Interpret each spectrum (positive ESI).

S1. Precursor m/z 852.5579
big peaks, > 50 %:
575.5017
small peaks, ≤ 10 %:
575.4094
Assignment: Tentative composition C43H83NO13P+. (p = 0.51).
Fragment ions: 575.5017 C37H67O4+

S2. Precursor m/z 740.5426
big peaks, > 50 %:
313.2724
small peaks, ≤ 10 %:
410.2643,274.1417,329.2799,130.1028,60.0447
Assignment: Tentative composition C38H79NO10P+.
Fragment ions: 410.2643 C19H41NO6P+ | 313.2724 C19H37O3+ | 274.1417 C16H20NO3+

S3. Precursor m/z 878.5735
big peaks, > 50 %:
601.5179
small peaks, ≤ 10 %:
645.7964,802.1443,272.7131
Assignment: Likely formula C45H81O13P ([M+NH4]+, ion C45H85NO13P+). Likely class: Glycerophospholipids. (p = 0.81).
Fragment ions: 601.5179 C39H69O4+

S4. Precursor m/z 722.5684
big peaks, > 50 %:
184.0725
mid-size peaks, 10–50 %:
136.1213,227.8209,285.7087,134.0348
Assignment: Tentative composition C39H81NO8P+. Likely class: Glycerophospholipids. (p = 0.59).
Fragment ions: 184.0725 C5H15NO4P+ | 134.0348 C8H6O2+•

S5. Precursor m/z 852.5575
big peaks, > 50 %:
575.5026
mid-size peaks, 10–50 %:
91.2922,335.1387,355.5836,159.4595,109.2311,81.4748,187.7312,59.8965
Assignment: Likely formula C43H79O13P ([M+NH4]+, ion C43H83NO13P+). Some main peaks are unassigned, so the spectrum may be mixed.

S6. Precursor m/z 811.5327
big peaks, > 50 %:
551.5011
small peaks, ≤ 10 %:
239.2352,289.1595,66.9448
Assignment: Likely the lipid PI 32:0 (C41H79O13P, [M+H]+). (p = 0.81).
Fragment ions: 551.5011 C35H67O4+ | 239.2352 C16H31O+

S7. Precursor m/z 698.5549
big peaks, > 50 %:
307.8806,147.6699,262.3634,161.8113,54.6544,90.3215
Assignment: Tentative composition C40H76NO8+. This ion alone may not settle the call. Some main peaks are unassigned, so the spectrum may be mixed.

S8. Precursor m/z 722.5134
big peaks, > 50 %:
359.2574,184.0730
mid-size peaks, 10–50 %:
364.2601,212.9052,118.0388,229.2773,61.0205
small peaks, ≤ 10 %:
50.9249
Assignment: Tentative composition C41H73NO7P+. Likely class: Glycerophospholipids. (p = 0.85).
Fragment ions: 364.2601 C18H39NO4P+ | 359.2574 C23H35O3+ | 184.0730 C5H15NO4P+

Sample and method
Species: Homo sapiens
Mass spectrometer: Thermo Q Exactive Orbitrap
Preparation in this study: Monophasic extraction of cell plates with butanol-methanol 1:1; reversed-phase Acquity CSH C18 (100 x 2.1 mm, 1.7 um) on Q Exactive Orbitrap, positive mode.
This injection: strain: CWR22res; genotype: empty vector control; material: prostate cancer cells; extract: butanol-methanol 1:1; chromatography: Reversed phase; Acquity CSH C18 (100 x 2.1mm, 1.7um)
Data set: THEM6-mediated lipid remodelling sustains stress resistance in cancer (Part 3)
